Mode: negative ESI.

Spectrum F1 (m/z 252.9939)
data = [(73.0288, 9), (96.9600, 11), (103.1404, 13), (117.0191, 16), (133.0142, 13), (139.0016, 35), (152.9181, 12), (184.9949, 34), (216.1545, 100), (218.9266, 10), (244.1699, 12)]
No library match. No formula scored well. The spectrum may be mixed. tR 168 s. CE 40.

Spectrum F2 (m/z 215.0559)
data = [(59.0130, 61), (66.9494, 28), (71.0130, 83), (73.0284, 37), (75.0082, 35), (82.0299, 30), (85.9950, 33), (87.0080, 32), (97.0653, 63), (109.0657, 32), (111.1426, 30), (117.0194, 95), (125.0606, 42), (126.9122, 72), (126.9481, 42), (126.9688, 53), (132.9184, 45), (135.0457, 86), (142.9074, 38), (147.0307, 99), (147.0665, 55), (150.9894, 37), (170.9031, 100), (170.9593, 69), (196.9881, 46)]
Ion formula probably C9H11O6-. The spectrum may be mixed. tR 166 s. CE 40.

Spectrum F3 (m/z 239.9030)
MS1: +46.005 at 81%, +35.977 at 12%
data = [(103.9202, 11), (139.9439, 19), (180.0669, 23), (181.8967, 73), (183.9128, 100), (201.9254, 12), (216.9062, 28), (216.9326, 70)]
Reads as inorganic or metal-containing ion. Confidence 0.80. tR 167 s. CE 40.

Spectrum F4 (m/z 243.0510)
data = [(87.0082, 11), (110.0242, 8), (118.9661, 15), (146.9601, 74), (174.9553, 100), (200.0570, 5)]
Reads as inorganic or metal-containing ion. Confidence 0.80. The spectrum may be mixed. tR 165 s. CE 40.

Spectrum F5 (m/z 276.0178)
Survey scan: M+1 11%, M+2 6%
data = [(57.0794, 9), (80.9185, 11), (87.9536, 8), (102.9410, 10), (102.9486, 19), (103.9196, 11), (164.0337, 36, "C8H6NO3-"), (186.0217, 100, "C7H8NO3S- (loss of C2H2O4)"), (190.0099, 10), (230.0129, 18), (232.0267, 30, "C8H10NO5S- (loss of CO2)"), (248.0228, 75, "C8H10NO6S- (loss of CO)")]
Ion formula probably C9H10NO7S-. Confidence 0.67. tR 167 s. CE 40.

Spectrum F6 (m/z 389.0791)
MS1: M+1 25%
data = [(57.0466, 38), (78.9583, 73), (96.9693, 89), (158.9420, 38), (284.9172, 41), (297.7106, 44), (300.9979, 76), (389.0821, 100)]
Reads as inorganic or metal-containing ion. Confidence 0.80. tR 165 s. CE 40.

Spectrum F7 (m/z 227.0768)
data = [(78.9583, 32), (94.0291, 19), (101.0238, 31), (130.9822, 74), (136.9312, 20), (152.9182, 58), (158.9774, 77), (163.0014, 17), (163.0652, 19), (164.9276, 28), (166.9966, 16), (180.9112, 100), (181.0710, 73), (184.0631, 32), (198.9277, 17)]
Ion formula probably C7H15O8-. A better scan would help confirm this. Much of the strong signal is not assigned to this ion. The spectrum may be mixed. tR 171 s. CE 40.

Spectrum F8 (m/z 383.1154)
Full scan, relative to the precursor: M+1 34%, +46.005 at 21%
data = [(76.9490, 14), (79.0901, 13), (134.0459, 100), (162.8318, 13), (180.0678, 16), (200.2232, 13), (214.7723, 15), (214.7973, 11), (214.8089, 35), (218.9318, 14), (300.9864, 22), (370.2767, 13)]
Ion formula probably C14H19N6O5S-. A better scan would help confirm this. Much of the strong signal is not assigned to this ion. tR 170 s. CE 40.

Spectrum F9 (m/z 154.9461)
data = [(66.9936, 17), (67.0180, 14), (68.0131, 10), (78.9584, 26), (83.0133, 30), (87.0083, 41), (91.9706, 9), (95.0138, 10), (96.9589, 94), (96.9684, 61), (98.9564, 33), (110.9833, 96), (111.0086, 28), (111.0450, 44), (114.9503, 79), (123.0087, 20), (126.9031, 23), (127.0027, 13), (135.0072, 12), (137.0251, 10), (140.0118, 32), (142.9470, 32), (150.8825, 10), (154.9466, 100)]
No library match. No formula scored well. The spectrum may be mixed. tR 170 s. CE 40.

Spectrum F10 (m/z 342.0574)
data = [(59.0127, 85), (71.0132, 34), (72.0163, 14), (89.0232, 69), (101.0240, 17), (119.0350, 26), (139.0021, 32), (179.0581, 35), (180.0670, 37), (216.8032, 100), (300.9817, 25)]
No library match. No formula scored well. The spectrum may be mixed. tR 167 s. CE 40.

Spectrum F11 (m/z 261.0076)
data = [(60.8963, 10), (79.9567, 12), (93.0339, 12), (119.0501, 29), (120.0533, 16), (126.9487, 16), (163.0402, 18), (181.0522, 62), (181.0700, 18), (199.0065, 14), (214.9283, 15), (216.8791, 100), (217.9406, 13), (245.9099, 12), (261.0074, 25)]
Reads as inorganic or metal-containing ion. A better scan would help confirm this. Confidence 0.78. The spectrum may be mixed. tR 166 s. CE 40.

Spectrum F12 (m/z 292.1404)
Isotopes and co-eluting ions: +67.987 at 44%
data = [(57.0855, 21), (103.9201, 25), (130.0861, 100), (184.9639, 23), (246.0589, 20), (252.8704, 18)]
Ion formula probably C12H22NO7-. Much of the strong signal is not assigned to this ion. tR 169 s. CE 40.

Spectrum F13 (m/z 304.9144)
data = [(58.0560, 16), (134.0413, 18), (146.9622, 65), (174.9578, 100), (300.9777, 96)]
Reads as inorganic or metal-containing ion. Confidence 0.65. tR 168 s. CE 40.

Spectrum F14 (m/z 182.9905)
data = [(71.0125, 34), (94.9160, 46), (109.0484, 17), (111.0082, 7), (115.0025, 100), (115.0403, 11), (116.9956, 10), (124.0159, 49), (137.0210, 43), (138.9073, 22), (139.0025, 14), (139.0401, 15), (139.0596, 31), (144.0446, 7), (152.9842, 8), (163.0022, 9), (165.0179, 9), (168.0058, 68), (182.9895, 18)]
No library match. No formula scored well. The spectrum may be mixed. tR 167 s. CE 40.

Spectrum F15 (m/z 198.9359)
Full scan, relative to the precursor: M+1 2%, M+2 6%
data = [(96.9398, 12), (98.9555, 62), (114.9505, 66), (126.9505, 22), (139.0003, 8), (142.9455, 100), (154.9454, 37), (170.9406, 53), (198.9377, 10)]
Reads as inorganic or metal-containing ion. Confidence 0.80. tR 170 s. CE 40.

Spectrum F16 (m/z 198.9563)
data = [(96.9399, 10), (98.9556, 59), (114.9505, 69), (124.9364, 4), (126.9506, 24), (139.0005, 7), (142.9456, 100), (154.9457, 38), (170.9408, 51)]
Reads as inorganic or metal-containing ion. Confidence 0.80. The spectrum may be mixed. tR 167 s. CE 40.

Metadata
Organism: Triticum aestivum
MS platform: Thermo Q Exactive HF-X Orbitrap
Preparation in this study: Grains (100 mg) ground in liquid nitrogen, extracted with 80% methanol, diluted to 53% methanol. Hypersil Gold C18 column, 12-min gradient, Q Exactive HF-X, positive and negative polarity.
Run details: strain: Zhoumai 22; material: grain; extract: 80% methanol; method: negative polarity, C18; sample source: wheat grains
Data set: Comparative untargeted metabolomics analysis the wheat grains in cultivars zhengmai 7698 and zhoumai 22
